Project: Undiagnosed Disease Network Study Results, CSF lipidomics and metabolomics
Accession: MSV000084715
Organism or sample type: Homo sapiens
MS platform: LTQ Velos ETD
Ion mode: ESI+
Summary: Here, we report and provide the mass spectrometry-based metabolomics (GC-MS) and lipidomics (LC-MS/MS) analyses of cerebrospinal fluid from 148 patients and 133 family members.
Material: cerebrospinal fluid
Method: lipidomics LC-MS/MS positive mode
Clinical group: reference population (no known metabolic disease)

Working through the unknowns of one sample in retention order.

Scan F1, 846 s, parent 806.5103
152.0075 5 C3H3N3NaO3+
219.1754 4 C15H23O+
241.1576 4 C15H22NaO+
370.1757 21 C18H25N3NaO4+
588.3443 16
806.5114 100 C48H69N3NaO6+ precursor
What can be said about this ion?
[M+Na]+ of C48H69N3O6; a weak lead is CC(C)Cc1cc(Cn2c(=O)n(Cc3cc(CC(C)C)c(O)c(C(C)(C)C)c3)c(=O)n(Cc3cc(CC(C)C)c(O)c(C(C)(C)C)c3)c2=O)cc(C(C)(C)C)c1O or something close to it. Confidence 0.51.
Ranked candidates for C48H69N3O6 [M+Na]+: Irganox 3114, CC(C)(C)c1cc(Cn2c(=O)n(Cc3cc(C(C)(C)C)c(O)c(C(C)(C)C)c3)c(=O)n(Cc3cc(C(C)(C)C)c(O)c(C(C)(C)C)c3)c2=O)cc(C(C)(C)C)c1O: 0.30; CC(C)Cc1cc(Cn2c(=O)n(Cc3cc(CC(C)C)c(O)c(C(C)(C)C)c3)c(=O)n(Cc3cc(CC(C)C)c(O)c(C(C)(C)C)c3)c2=O)cc(C(C)(C)C)c1O: 0.03; none of these: 0.67

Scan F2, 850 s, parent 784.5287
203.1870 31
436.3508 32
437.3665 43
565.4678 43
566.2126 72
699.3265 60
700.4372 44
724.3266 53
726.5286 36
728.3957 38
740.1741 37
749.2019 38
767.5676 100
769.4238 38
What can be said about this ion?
Best ion formula, uncertain: C48H70N3O6+. Another ion of the same compound would help confirm this.

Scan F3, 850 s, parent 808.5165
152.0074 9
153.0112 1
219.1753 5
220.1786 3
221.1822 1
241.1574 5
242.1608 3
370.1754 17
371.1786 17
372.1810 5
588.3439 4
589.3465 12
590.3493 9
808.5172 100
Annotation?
Best ion formula, uncertain: C48H69N3NaO6+. What was isolated is the M+2 isotope of that ion. Confidence 0.51.

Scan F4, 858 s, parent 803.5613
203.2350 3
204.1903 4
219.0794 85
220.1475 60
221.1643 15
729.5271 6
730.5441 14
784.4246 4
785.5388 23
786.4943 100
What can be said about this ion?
Best ion formula, uncertain: C48H73N4O6+. What was isolated is the M+2 isotope of that ion. Confidence 0.52.

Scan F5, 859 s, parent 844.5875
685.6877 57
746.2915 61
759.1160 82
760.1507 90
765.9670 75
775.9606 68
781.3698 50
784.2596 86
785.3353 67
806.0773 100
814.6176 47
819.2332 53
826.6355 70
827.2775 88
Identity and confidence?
Best ion formula, uncertain: C49H83NO8P+. This scan alone may not settle the call. Some main peaks are unassigned, so the spectrum may be mixed.

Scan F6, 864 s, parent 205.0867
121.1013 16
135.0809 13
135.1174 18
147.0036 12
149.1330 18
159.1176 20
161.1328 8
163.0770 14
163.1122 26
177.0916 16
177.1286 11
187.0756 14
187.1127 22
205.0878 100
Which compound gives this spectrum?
Best ion formula, uncertain: C12H13O3+. This scan alone may not settle the call.

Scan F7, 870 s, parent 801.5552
203.1717 4
219.1467 100 C8H19N4O3+
311.2972 3
615.4235 4
671.4818 6 C43H63N2O4+
716.3806 4
728.6612 10
741.6061 7
743.2479 9
757.4063 3
763.2361 7
782.1083 3
783.5244 23 C48H69N3O6+•
784.4978 38
What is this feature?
Best ion formula, uncertain: C48H73N4O6+. Another ion of the same compound would help confirm this. Confidence 0.68.

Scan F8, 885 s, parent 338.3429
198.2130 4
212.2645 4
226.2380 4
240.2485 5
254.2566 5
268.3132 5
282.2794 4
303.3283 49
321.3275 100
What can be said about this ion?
Ion formula C22H44NO+; adduct and structure open. This scan alone may not settle the call. Some main peaks are unassigned, so the spectrum may be mixed.

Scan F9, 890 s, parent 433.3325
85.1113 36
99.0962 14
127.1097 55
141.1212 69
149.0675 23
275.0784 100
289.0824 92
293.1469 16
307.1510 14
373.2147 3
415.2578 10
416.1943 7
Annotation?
Best ion formula, uncertain: C27H45O4+. This scan alone may not settle the call. Some main peaks are unassigned, so the spectrum may be mixed.

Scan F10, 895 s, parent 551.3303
327.0799 3
383.1430 31 C22H24O4P+
439.2057 100 C26H32O4P+
495.2688 17 C30H40O4P+ (C4H8 lost)
Which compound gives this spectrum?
[M+H]+ of C34H47O4P; best candidate, uncertain: bis(2,4-ditert-butylphenyl) phenyl phosphate, CC(C)(C)c1ccc(OP(=O)(Oc2ccccc2)Oc2ccc(C(C)(C)C)cc2C(C)(C)C)c(C(C)(C)C)c1. Class: Organic phosphoric acids and derivatives. Confidence 0.55.
Ranked candidates for C34H47O4P [M+H]+: bis(2,4-ditert-butylphenyl) phenyl phosphate, CC(C)(C)c1ccc(OP(=O)(Oc2ccccc2)Oc2ccc(C(C)(C)C)cc2C(C)(C)C)c(C(C)(C)C)c1: 0.55; none of these: 0.45

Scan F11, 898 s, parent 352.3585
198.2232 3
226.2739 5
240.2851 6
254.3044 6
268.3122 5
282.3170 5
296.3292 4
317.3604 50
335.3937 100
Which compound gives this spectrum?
Ion formula C23H46NO+; adduct and structure open. This scan alone may not settle the call. Some main peaks are unassigned, so the spectrum may be mixed.

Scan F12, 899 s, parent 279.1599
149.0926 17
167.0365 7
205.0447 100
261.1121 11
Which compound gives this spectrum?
Ion formula C16H23O4+; adduct and structure open. This scan alone may not settle the call. Some main peaks are unassigned, so the spectrum may be mixed.

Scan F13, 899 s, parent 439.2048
327.0794 60 C18H16O4P+
383.1425 100 C22H24O4P+ (C4H8 lost)
439.2040 56 C26H32O4P+ precursor
Which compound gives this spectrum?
Likely formula C26H31O4P ([M+H]+, ion C26H32O4P+). Confidence 0.78.
Ranked candidates for C26H31O4P [M+H]+: bis(4-tert-butylphenyl) phenyl phosphate, CC(C)(C)c1ccc(OP(=O)(Oc2ccccc2)Oc2ccc(C(C)(C)C)cc2)cc1: 0.30; bis(2-tert-butylphenyl) phenyl phosphate, CC(C)(C)c1ccccc1OP(=O)(Oc1ccccc1)Oc1ccccc1C(C)(C)C: 0.12; (2,4-ditert-butylphenyl) diphenyl phosphate, CC(C)(C)c1ccc(OP(=O)(Oc2ccccc2)Oc2ccccc2)c(C(C)(C)C)c1: 0.03; none of these: 0.55

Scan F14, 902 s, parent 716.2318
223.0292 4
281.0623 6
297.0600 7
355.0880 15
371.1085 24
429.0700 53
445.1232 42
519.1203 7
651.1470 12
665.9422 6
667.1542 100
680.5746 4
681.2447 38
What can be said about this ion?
Reads as siloxane background ion. This scan alone may not settle the call. Confidence 0.93.

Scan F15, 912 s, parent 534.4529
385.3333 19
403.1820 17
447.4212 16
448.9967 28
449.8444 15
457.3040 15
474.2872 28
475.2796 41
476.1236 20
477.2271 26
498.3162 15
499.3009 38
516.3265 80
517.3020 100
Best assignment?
Best ion formula, uncertain: C33H60NO4+. This scan alone may not settle the call. Some main peaks are unassigned, so the spectrum may be mixed.
